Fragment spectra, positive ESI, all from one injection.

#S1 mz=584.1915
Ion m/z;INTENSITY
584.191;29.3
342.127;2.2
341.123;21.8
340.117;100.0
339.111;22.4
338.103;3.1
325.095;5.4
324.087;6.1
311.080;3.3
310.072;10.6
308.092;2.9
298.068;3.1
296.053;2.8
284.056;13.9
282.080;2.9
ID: Tentatively Cn1c2c(OC3c4c(ccc5ccc(=O)oc45)OC(C)(C)C3O)c(O)ccc2c(=O)c2c(O)cc3c(c21)C=CC(C)(C)O3 or a related isomer (C33H29NO9, [M+H]+). Class: Quinolines and derivatives. Confidence 0.52. Retention time: 7.7 min.
Peak formulas, by exact mass: 584.191 = precursor | 340.117 = C19H18NO5+ | 324.087 = C18H14NO5+ | 310.072 = C17H12NO5+ | 284.056 = C15H10NO5+
Possible structures for C33H29NO9 [M+H]+ (probability): Cn1c2c(OC3c4c(ccc5ccc(=O)oc45)OC(C)(C)C3O)c(O)ccc2c(=O)c2c(O)cc3c(c21)C=CC(C)(C)O3 (0.41) | something else (0.59)

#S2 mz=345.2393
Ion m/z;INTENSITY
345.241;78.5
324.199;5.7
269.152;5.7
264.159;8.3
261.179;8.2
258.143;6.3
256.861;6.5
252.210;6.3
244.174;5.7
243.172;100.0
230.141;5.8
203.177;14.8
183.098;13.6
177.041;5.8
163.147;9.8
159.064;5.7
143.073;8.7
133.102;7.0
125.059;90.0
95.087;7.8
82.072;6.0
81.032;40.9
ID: Ion C20H34NaO3+, likely [M+Na]+ of C20H34O3; structure open. Confidence 0.81. Retention time: 7.9 min.
Peak formulas, by exact mass: 345.241 = precursor | 183.098 = C8H16NaO3+ | 133.102 = C10H13+ | 81.032 = C3H6NaO+
Possible structures for C20H34O3 [M+Na]+ (probability): CC(C)CC(=O)OC1CC2(C)OC(C)(C)C1CC1C(C)CCC12 (0.11) | CC1=CCC2(C)CCC(O)(C(C)C)C2C(OC(=O)CC(C)C)C1 (0.05) | CCC(C)C(=O)OC(C)(C)C12CC3CC(C1)C(C(C)(C)O)(C3)C2 (0.04) | something else (0.80)

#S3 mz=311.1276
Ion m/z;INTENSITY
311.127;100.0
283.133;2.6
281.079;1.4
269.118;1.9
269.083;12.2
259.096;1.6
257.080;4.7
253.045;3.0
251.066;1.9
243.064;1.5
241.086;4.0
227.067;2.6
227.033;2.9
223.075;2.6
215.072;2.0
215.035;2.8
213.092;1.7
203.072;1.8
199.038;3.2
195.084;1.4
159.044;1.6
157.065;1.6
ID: Ion C19H19O4+, likely [M+H]+ of C19H18O4; structure open. Confidence 0.77. Retention time: 8.0 min.
Peak formulas, by exact mass: 311.127 = precursor | 283.133 = C18H19O3+ | 281.079 = C17H13O4+ | 269.118 = C17H17O3+ | 259.096 = C15H15O4+ | 257.080 = C15H13O4+ | 243.064 = C14H11O4+ | 241.086 = C15H13O3+ | 227.033 = C13H7O4+ | 223.075 = C15H11O2+ | 215.035 = C12H7O4+ | 213.092 = C14H13O2+ | 199.038 = C12H7O3+ | 159.044 = C10H7O2+ | 157.065 = C11H9O+

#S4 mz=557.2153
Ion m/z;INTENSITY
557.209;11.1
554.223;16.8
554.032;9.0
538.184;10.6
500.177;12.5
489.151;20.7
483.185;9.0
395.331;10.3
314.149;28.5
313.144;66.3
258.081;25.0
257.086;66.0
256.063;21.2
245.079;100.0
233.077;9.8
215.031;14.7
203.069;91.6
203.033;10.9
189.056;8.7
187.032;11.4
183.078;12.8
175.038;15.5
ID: Ion C33H33O8+, likely [M+H]+ of C33H32O8; structure open. A better scan would help confirm this. Confidence 0.91. Retention time: 8.1 min.
Peak formulas, by exact mass: 489.151 = C28H25O8+ | 313.144 = C19H21O4+ | 245.079 = C14H13O4+ | 203.069 = C12H11O3+ | 203.033 = C11H7O4+ | 175.038 = C10H7O3+
Possible structures for C33H32O8 [M+H]+ (probability): C=CC(C)(C)c1c2c(c(OC3c4c(ccc5ccc(=O)oc45)OC(C)(C)C3O)c3ccc(=O)oc13)C=CC(C)(C)O2 (0.17) | something else (0.83)

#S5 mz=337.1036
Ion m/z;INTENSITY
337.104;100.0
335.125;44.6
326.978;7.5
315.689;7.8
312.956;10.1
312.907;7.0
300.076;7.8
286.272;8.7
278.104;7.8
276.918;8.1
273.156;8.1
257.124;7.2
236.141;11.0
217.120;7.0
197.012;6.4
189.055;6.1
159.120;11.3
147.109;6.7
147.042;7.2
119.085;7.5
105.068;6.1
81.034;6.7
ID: Best ion formula, uncertain: C18H18NaO5+. This ion alone may not settle the call. Retention time: 7.5 min.

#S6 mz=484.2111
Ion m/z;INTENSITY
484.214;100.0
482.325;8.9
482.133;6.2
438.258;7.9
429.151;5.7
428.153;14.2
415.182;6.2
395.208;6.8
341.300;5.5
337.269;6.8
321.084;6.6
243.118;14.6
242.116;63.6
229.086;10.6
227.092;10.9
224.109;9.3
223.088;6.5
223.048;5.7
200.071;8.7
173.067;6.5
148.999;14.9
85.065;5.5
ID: Best ion formula, uncertain: C30H30NO5+. A better scan would help confirm this. Confidence 0.83. Retention time: 8.1 min.
Peak formulas, by exact mass: 484.214 = precursor | 242.116 = C15H16NO2+ | 229.086 = C14H13O3+ | 227.092 = C11H15O5+ | 200.071 = C12H10NO2+ | 85.065 = C5H9O+

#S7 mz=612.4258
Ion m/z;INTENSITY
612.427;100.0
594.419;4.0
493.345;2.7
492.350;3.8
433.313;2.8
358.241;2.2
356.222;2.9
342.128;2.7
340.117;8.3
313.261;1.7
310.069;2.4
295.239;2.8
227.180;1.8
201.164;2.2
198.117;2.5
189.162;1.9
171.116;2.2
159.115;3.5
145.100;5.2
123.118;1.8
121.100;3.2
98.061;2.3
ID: Best ion formula, uncertain: C37H58NO6+. A better scan would help confirm this. Confidence 0.71. Retention time: 7.9 min.
Peak formulas, by exact mass: 612.427 = precursor | 594.419 = C37H56NO5+ | 493.345 = C36H45O+ | 492.350 = C32H46NO3+ | 433.313 = C30H41O2+ | 356.222 = C22H30NO3+ | 295.239 = C22H31+ | 227.180 = C17H23+ | 201.164 = C15H21+ | 189.162 = C14H21+ | 171.116 = C13H15+ | 145.100 = C11H13+ | 121.100 = C9H13+ | 98.061 = C5H8NO+

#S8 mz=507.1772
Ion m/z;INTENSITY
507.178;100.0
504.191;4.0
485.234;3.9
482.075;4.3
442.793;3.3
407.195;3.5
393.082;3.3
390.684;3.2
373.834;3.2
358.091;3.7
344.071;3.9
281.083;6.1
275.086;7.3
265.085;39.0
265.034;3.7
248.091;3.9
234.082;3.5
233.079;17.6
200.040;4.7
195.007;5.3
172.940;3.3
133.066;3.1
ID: Best ion formula, uncertain: C30H28NaO6+. This ion alone may not settle the call. Confidence 0.82. Retention time: 7.4 min.
Peak formulas, by exact mass: 507.178 = precursor | 407.195 = C27H28NaO2+ | 133.066 = C9H9O+

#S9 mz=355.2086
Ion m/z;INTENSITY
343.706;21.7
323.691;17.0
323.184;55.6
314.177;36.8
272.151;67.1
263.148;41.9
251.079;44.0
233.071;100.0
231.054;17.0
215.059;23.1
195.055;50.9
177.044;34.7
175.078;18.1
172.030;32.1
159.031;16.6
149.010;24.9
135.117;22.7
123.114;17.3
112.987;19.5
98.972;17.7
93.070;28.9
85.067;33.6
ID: Mass differences fit CH4O to 323.184. Fragments with one fitting formula: 135.117 C10H15+, 93.070 C7H9+. Retention time: 7.9 min.

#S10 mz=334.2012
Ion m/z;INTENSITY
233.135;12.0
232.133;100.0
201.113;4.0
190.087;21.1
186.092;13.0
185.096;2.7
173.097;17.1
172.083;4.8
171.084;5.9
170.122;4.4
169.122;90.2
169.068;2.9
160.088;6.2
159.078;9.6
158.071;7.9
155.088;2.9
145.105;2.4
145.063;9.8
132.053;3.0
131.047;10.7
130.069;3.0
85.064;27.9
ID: Ion C19H28NO4+, likely [M+H]+ of C19H27NO4; structure open. Confidence 0.86. Retention time: 7.9 min.
Peak formulas, by exact mass: 232.133 = C14H18NO2+ | 201.113 = C10H17O4+ | 190.087 = C11H12NO2+ | 186.092 = C12H12NO+ | 173.097 = C12H13O+ | 169.122 = C10H17O2+ | 85.064 = C5H9O+

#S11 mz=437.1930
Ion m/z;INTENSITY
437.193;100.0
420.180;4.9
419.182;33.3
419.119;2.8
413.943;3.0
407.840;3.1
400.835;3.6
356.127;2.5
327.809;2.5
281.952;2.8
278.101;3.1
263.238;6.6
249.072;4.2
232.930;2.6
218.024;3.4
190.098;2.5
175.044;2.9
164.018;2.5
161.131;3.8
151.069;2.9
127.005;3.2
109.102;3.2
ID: Best ion formula, uncertain: C24H30NaO6+. Confidence 0.54. Retention time: 7.5 min.
Peak formulas, by exact mass: 437.193 = precursor | 419.182 = C24H28NaO5+ | 249.072 = C11H14NaO5+ | 109.102 = C8H13+

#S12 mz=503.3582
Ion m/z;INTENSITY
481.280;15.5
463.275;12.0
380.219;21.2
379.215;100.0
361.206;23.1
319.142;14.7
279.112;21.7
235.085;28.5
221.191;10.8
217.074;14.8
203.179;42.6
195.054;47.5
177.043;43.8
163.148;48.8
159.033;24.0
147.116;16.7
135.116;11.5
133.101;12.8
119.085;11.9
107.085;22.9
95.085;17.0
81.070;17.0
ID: Fragments with one fitting formula: 163.148 C12H19+, 135.116 C10H15+, 107.085 C8H11+, 81.070 C6H9+. Retention time: 8.1 min.

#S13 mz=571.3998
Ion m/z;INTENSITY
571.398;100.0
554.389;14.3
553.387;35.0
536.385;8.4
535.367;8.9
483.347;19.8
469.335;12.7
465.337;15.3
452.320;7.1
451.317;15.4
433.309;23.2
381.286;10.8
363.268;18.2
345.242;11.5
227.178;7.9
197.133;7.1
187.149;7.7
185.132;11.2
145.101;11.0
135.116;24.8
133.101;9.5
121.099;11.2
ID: Best ion formula, uncertain: C35H55O6+. Confidence 0.63. Retention time: 7.9 min.
Peak formulas, by exact mass: 571.398 = precursor | 553.387 = C35H53O5+ | 483.347 = C31H47O4+ | 465.337 = C31H45O3+ | 451.317 = C30H43O3+ | 363.268 = C26H35O+ | 345.242 = C22H33O3+ | 227.178 = C17H23+ | 197.133 = C15H17+ | 187.149 = C14H19+ | 185.132 = C14H17+ | 145.101 = C11H13+ | 135.116 = C10H15+ | 133.101 = C10H13+

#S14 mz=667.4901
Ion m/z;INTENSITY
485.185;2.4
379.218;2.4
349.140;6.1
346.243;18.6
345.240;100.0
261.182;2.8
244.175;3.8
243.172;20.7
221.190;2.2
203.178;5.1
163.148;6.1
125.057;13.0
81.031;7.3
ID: Best ion formula, uncertain: C40H68NaO6+. Confidence 0.57. Retention time: 8.0 min.
Peak formulas, by exact mass: 243.172 = C15H24NaO+ | 163.148 = C12H19+ | 125.057 = C5H10NaO2+ | 81.031 = C3H6NaO+

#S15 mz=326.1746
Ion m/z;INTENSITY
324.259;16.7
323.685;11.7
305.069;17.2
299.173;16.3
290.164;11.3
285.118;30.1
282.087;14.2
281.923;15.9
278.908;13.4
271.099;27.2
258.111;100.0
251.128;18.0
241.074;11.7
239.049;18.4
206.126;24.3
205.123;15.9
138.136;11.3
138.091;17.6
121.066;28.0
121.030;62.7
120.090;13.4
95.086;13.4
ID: Ion C20H24NO3+, likely [M+H]+ of C20H23NO3; structure open. Some main peaks are unassigned, so the spectrum may be mixed. Retention time: 7.4 min.

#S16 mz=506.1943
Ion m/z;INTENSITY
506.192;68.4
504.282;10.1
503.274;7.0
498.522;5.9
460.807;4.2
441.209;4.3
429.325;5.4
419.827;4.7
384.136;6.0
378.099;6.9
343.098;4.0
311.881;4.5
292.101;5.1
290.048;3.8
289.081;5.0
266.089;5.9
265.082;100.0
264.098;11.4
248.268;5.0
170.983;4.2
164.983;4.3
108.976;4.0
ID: Best ion formula, uncertain: C30H29NNaO5+. This ion alone may not settle the call. Confidence 0.75. Retention time: 7.7 min.
Peak formulas, by exact mass: 506.192 = precursor | 441.209 = C29H29O4+ | 289.081 = C17H14NaO3+ | 265.082 = C15H14NaO3+ | 264.098 = C15H15NNaO2+

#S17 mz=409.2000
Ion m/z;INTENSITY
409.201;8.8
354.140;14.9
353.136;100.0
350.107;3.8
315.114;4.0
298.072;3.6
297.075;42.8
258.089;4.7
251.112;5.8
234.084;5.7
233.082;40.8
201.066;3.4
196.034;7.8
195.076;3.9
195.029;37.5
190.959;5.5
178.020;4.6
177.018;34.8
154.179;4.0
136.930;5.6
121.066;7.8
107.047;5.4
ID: [M+H]+ of C25H28O5; best candidate, uncertain: 6,8-Diprenylnaringenin, CC(C)=CCc1c(O)c(CC=C(C)C)c2c(c1O)C(=O)CC(c1ccc(O)cc1)O2. Class: Flavonoids. Confidence 0.70. Retention time: 7.9 min.
Peak formulas, by exact mass: 409.201 = precursor | 353.136 = C21H21O5+ | 297.075 = C17H13O5+ | 233.082 = C13H13O4+ | 195.029 = C9H7O5+ | 177.018 = C9H5O4+
Possible structures for C25H28O5 [M+H]+ (probability): 6,8-Diprenylnaringenin, CC(C)=CCc1c(O)c(CC=C(C)C)c2c(c1O)C(=O)CC(c1ccc(O)cc1)O2 (0.70) | CC(C)=CCc1c(O)c(CC=C(C)C)c2c(c1O)C(=O)C(c1ccc(O)cc1)CO2 (0.06) | something else (0.24)

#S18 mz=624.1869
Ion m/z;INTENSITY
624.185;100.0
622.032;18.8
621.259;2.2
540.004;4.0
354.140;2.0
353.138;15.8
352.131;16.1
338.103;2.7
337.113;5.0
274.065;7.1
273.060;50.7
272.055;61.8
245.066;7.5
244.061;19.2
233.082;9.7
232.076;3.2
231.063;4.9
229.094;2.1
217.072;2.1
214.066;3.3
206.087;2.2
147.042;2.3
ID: Candidate ion formulas, none certain: C35H30NO10+, score 0.24. Retention time: 7.5 min.

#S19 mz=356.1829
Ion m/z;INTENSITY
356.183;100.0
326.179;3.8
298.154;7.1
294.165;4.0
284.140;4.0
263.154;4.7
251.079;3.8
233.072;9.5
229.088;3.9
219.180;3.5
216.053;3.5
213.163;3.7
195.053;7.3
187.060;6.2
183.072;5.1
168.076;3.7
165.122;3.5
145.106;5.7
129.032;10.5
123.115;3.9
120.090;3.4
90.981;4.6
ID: Best ion formula, uncertain: C19H27NNaO4+. This ion alone may not settle the call. Retention time: 7.9 min.

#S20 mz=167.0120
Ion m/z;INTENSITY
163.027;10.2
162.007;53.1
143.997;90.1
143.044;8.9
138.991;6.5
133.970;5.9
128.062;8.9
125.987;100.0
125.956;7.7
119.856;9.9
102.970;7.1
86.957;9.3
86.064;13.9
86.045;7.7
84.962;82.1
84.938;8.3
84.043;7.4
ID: Probably not a sample metabolite as such: calcium adduct ion, CaC5H7N2O2+. A better scan would help confirm this. Confidence 0.81. Retention time: 7.6 min.

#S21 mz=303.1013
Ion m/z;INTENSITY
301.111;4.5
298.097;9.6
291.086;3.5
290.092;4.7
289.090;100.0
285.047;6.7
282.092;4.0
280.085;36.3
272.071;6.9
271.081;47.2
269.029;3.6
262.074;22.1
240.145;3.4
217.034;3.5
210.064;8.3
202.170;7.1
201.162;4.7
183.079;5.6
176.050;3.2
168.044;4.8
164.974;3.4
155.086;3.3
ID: Reads as metal adduct ion. Confidence 0.60. Retention time: 7.9 min.

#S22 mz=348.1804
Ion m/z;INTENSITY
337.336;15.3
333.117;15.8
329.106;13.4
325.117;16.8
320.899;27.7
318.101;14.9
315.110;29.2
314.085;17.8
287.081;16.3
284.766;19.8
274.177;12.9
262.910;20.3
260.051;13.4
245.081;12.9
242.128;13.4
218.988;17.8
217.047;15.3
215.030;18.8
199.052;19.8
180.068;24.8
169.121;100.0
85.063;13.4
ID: Best ion formula, uncertain: C19H26NO5+. Some main peaks are unassigned, so the spectrum may be mixed. Retention time: 7.7 min.

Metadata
Organism or sample type: Citrus sinensis
Acquired on: maXis 4G
Preparation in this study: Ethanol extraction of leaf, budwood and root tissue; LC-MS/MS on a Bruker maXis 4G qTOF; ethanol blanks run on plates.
Run details: health: Sick; material: Roots; strain: Parson Brown scion; setting: orchard grove; disease rating: 3.5; extract: ethanol; genotype: rootstock Sour Orange
Title: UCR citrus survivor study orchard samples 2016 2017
